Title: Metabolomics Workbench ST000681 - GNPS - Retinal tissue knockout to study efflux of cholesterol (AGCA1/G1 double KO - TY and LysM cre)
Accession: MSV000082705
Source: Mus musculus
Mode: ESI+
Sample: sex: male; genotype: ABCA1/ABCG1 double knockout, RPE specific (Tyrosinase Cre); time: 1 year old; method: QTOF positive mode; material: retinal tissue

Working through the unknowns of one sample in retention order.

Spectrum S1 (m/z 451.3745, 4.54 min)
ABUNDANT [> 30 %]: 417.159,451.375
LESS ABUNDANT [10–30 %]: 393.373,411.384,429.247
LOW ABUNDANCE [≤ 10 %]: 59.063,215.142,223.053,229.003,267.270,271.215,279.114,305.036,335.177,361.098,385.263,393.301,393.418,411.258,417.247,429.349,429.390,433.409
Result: Best ion formula, uncertain: C26H52NaO4+. This ion alone may not settle the call.

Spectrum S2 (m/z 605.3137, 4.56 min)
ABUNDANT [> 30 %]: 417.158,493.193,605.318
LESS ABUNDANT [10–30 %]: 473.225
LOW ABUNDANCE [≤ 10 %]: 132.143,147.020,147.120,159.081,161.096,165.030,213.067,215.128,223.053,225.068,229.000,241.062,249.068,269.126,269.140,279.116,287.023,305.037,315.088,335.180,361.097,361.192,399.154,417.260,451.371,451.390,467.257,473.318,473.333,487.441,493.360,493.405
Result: C33H51O6P2+; most likely C33H50O6P2 as [M+H]+. No structure assigned.
Annotated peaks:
159.081: C11H11O+
223.053: C11H12O3P+
225.068: C11H14O3P+
335.180: C19H28O3P+
361.097: C15H23O6P2+
417.158: C19H31O6P2+
493.193: C25H35O6P2+
605.318: precursor
Chance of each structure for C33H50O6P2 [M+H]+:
Bis (2,4-di-tert-butylphenyl) pentaerythritol diphosphite, CC(C)(C)c1ccc(OP2OCC3(CO2)COP(Oc2ccc(C(C)(C)C)cc2C(C)(C)C)OC3)c(C(C)(C)C)c1: 30%
CC(C)(C)c1cccc(C(C)(C)C)c1OP1OCC2(CO1)COP(Oc1c(C(C)(C)C)cccc1C(C)(C)C)OC2: 11%
CC(C)Cc1ccc(OP2OCC3(COP(Oc4ccc(C(C)(C)C)cc4CC(C)C)OC3)CO2)c(C(C)(C)C)c1: 8%
other: 51%

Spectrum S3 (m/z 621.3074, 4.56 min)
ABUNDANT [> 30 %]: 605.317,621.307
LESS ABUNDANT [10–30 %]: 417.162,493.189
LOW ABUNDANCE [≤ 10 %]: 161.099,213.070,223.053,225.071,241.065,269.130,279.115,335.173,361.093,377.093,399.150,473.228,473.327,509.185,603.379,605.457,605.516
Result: Best ion formula, uncertain: C33H51O7P2+. This scan alone may not settle the call.

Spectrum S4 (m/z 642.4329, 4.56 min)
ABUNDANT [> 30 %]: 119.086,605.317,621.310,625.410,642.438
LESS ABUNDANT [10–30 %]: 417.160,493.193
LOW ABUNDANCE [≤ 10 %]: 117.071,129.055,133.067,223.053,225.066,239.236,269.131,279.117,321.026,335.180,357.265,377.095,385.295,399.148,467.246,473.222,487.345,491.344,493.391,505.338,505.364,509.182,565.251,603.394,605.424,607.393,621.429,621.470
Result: Neutral losses: NH3 to 625.410. Fragments with one fitting formula: 119.086 C9H11+.

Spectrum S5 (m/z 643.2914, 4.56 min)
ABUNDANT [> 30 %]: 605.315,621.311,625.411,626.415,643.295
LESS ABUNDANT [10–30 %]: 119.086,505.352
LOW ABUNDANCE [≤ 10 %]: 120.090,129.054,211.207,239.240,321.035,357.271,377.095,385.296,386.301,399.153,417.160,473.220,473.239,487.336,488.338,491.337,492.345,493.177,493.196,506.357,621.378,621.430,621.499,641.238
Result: Best ion formula, uncertain: C33H50NaO7P2+. This scan alone may not settle the call. Much of the strong signal is not assigned to this ion.

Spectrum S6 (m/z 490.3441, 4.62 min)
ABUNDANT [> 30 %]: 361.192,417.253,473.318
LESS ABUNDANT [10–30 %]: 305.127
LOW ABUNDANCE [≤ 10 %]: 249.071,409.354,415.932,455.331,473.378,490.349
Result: Best ion formula, uncertain: C29H49NO3P+. Likely class: Benzene and substituted derivatives.
Annotated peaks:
361.192: C21H30O3P+
417.253: C25H38O3P+ (C4H11N lost)
473.318: C29H46O3P+ (NH3 lost)
490.349: precursor
Chance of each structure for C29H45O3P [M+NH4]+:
bis(2,4-ditert-butylphenyl) methyl phosphite, COP(Oc1ccc(C(C)(C)C)cc1C(C)(C)C)Oc1ccc(C(C)(C)C)cc1C(C)(C)C: 30%
CC(C)(C)c1ccc(OP(C)(=O)Oc2ccc(C(C)(C)C)cc2C(C)(C)C)c(C(C)(C)C)c1: 11%
other: 59%

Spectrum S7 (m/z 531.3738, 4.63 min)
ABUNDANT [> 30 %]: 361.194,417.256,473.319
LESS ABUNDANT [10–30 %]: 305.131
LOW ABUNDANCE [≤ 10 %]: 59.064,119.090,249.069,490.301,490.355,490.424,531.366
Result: Best ion formula, uncertain: C31H52N2O3P+. This ion alone may not settle the call.
Annotated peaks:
305.131: C17H22O3P+
361.194: C21H30O3P+
417.256: C25H38O3P+
473.319: C29H46O3P+ (C2H6N2 lost)

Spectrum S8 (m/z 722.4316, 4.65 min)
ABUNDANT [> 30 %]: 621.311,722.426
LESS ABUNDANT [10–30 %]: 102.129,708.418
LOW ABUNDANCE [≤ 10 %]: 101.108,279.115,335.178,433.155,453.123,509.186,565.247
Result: Fragments with one fitting formula: 102.129 C6H16N+. Tentative formulas, best first: C35H64NO14+ 0.37.
